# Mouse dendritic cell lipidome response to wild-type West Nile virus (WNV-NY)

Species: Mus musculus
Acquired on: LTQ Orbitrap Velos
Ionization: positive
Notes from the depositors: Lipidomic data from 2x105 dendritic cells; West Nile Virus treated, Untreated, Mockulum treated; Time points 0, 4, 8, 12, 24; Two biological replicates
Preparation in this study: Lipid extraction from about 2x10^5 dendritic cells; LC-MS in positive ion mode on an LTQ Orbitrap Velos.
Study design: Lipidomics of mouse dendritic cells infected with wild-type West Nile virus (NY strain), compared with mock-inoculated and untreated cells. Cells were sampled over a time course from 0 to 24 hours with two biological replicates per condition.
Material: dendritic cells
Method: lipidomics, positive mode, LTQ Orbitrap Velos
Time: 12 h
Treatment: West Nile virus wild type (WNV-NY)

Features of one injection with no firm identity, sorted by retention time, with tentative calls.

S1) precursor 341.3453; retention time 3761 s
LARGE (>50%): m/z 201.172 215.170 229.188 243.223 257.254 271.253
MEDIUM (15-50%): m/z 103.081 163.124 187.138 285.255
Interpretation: Composition C22H45O2+; not identified further. This scan alone may not settle the call. Some main peaks are unassigned, so the spectrum may be mixed.

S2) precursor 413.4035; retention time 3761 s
LARGE (>50%): m/z 97.066 [C6H9O+] 109.066 [C7H9O+]
MEDIUM (15-50%): m/z 395.373
SMALL (<15%): m/z 95.086 [C7H11+] 121.103 [C9H13+] 123.118 [C9H15+] 178.018 213.785 318.271 406.960
Interpretation: C26H53O3+; most likely C26H52O3 as [M+H]+. No structure assigned. This scan alone may not settle the call.

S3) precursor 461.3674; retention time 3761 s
LARGE (>50%): m/z 149.025 [C8H5O3+]
MEDIUM (15-50%): m/z 95.087 [C7H11+] 109.102 [C8H13+] 121.102 [C9H13+] 123.118 [C9H15+]
SMALL (<15%): m/z 97.103 [C7H13+] 107.087 [C8H11+] 111.118 [C8H15+] 135.119 [C10H15+] 411.400
Interpretation: C29H49O4+; most likely C29H48O4 as [M+H]+. No structure assigned.
